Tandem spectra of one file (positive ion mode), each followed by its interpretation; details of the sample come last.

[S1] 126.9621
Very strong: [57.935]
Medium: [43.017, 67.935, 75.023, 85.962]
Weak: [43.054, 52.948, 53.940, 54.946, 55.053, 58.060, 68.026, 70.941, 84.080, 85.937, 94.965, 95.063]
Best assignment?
Reads as inorganic or metal-containing ion. Estimated probability 0.80.

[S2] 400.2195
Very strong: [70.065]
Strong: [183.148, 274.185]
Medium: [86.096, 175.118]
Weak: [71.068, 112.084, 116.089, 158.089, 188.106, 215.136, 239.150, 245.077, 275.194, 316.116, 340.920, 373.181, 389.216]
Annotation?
By mass alone: 86.096 C5H12N+, 70.065 C4H8N+. Commonly read as 70.065 (proline immonium), though other structures fit. Formula: undetermined. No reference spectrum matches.

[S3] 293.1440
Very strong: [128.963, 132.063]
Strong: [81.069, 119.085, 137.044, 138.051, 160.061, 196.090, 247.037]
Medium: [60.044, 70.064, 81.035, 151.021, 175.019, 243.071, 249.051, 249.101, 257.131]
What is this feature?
By mass alone: 81.069 C6H9+, 70.064 C4H8N+, 60.044 C2H6NO+. Commonly read as 70.064 (proline immonium), though other structures fit. Formula: undetermined. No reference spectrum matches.

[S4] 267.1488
Very strong: [120.080 [C8H10N+ (C9H9NO lost)]]
Medium: [133.099]
Weak: [57.070 [C4H9+], 69.070 [C5H9+ (C12H10N2O lost)], 71.086, 87.009, 94.997, 95.059, 95.085 [C7H11+ (C10H8N2O lost)], 99.081 [C6H11O+ (C11H8N2 lost)], 103.057, 135.869, 172.971, 179.067, 179.898, 197.077, 225.128 [C16H17O+ (CH2N2 lost)], 230.995]
What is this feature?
Tentative composition C17H19N2O+. Estimated probability 0.79.

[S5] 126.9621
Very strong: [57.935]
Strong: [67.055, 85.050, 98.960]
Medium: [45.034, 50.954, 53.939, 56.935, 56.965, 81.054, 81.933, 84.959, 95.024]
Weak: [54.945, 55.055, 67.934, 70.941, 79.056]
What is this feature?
Reads as inorganic or metal-containing ion. This scan alone may not settle the call. Estimated probability 0.78.

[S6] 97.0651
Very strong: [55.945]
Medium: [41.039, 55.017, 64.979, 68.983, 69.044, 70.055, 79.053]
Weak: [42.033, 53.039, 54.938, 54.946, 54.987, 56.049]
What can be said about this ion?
Ion formula C6H9O+; adduct and structure open. This scan alone may not settle the call. Much of the strong signal is not assigned to this ion.

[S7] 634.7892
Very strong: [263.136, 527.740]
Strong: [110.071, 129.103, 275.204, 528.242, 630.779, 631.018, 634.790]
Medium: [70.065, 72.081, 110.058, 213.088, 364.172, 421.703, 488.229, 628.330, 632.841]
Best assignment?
By mass alone: 110.071 C5H8N3+, 72.081 C4H10N+, 70.065 C4H8N+. Commonly read as 110.071 (histidine immonium), 70.065 (proline immonium), though other structures fit. Formula: undetermined. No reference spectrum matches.

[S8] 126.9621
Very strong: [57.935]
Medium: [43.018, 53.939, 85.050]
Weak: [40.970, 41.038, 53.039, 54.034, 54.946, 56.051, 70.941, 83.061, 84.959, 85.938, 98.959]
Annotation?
Reads as inorganic or metal-containing ion. Estimated probability 0.80.

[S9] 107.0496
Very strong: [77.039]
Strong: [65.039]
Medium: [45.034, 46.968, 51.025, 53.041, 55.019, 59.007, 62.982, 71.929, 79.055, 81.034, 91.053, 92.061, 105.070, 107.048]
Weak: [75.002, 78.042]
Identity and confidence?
Neutral losses: CO to 79.055, CH2O to 77.039, C2H2O to 65.039. By mass alone: 81.034 C5H5O+, 77.039 C6H5+, 65.039 C5H5+. Formula: undetermined. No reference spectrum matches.

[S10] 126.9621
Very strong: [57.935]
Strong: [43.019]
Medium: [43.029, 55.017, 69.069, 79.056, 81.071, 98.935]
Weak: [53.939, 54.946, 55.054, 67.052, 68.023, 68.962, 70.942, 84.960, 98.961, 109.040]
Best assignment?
Reads as inorganic or metal-containing ion. This scan alone may not settle the call. Estimated probability 0.78.

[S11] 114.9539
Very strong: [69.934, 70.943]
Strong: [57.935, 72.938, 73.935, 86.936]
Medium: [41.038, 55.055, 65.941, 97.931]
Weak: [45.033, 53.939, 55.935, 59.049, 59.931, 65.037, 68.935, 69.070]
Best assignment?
Reads as inorganic or metal-containing ion. Estimated probability 0.80.

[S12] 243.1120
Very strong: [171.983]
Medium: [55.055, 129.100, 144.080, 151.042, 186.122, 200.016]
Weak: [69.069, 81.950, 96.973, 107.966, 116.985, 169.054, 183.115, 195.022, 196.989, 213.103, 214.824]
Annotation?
Tentative composition C14H15N2O2+. Much of the strong signal is not assigned to this ion.

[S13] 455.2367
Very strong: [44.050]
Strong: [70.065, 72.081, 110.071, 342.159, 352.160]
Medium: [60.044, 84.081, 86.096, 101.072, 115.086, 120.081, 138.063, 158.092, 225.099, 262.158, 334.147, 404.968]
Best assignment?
By mass alone: 158.092 C6H12N3O2+, 120.081 C8H10N+, 115.086 C5H11N2O+, 110.071 C5H8N3+, 86.096 C5H12N+, 84.081 C5H10N+, 72.081 C4H10N+, 70.065 C4H8N+, 60.044 C2H6NO+, 44.050 C2H6N+. Commonly read as 110.071 (histidine immonium), 86.096 (leucine or isoleucine immonium), 70.065 (proline immonium), though other structures fit. Formula: undetermined. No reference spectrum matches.

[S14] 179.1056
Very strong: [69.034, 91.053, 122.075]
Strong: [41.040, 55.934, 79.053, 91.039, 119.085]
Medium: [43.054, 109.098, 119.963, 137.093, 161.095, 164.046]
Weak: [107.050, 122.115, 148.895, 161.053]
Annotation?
C11H15O2+; most likely C11H14O2 as [M+H]+. No structure assigned.

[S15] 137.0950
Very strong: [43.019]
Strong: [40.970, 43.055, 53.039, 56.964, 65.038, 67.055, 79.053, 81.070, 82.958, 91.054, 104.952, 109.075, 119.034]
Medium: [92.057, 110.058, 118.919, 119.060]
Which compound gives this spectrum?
Tentative composition C9H13O+. This scan alone may not settle the call.

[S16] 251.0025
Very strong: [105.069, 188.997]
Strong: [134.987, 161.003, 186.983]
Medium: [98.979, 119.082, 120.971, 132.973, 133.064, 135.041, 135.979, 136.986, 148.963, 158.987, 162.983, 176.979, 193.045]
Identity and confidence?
Formula: undetermined. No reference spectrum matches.

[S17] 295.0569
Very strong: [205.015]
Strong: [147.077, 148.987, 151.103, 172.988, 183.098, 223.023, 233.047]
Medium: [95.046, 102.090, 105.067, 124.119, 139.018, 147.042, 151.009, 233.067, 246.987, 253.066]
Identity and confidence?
Tentative composition C15H12NaO5+. Much of the strong signal is not assigned to this ion.

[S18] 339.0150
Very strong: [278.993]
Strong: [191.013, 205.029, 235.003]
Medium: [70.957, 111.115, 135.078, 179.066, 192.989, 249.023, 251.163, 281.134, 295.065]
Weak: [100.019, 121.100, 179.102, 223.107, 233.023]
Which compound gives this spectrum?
Neutral losses: C2H4O2 to 278.993. By mass alone: 121.100 C9H13+. Formula: undetermined. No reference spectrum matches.

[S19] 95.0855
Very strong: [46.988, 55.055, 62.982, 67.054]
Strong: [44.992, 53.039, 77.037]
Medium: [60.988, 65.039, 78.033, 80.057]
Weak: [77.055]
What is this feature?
Tentative composition C7H11+. The call may need more than this one scan.

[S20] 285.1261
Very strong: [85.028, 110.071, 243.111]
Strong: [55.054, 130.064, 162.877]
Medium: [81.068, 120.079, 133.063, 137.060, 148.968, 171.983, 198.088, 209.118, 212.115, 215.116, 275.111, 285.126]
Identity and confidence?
By mass alone: 85.028 C4H5O2+, 55.054 C4H7+. Formula: undetermined. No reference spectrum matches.

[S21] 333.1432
Very strong: [215.117 [C13H15N2O+ (C4H6O4 lost)]]
Strong: [205.027]
Medium: [43.018 [C2H3O+], 70.066 [C4H8N+], 86.032, 101.022, 113.058, 148.111 [C10H14N+ (C7H7NO5 lost)], 175.075 [C11H11O2+ (C6H10N2O3 lost)], 192.101 [C11H14NO2+ (C6H7NO3 lost)], 273.119, 274.111, 287.134, 315.134 [C17H19N2O4+ (H2O lost)], 333.143 [C17H21N2O5+ (precursor)]]
Weak: [85.030, 250.062, 269.126]
Best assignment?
Tentative composition C17H21N2O5+. Estimated probability 0.58.

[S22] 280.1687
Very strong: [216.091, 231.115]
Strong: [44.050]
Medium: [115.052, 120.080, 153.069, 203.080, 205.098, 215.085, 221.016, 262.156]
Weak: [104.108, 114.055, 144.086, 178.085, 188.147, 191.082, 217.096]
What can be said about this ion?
Likely E-10-Hydroxynortriptyline, CNCCC=C1c2ccccc2CC(O)c2ccccc21 (C19H21NO, [M+H]+).

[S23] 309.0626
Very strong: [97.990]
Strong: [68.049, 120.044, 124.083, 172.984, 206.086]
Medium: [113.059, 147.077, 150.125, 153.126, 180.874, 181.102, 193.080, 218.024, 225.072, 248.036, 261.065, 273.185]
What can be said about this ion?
By mass alone: 68.049 C4H6N+. Formula: undetermined. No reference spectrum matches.

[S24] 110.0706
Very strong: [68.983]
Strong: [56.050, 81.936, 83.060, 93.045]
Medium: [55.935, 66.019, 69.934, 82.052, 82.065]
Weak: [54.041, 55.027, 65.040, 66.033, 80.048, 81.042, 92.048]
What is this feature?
Neutral losses: NH3 to 93.045, HCN to 83.060. By mass alone: 93.045 C5H5N2+, 83.060 C4H7N2+, 82.065 C5H8N+, 66.033 C4H4N+. Formula: undetermined. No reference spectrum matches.

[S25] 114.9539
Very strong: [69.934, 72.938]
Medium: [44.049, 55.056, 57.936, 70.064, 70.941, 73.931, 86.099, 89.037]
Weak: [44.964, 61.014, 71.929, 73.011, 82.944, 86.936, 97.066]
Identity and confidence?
Reads as inorganic or metal-containing ion. Estimated probability 0.80.

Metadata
Species: Homo sapiens
Mass spectrometer: 6545 Q-TOF LC/MS
Data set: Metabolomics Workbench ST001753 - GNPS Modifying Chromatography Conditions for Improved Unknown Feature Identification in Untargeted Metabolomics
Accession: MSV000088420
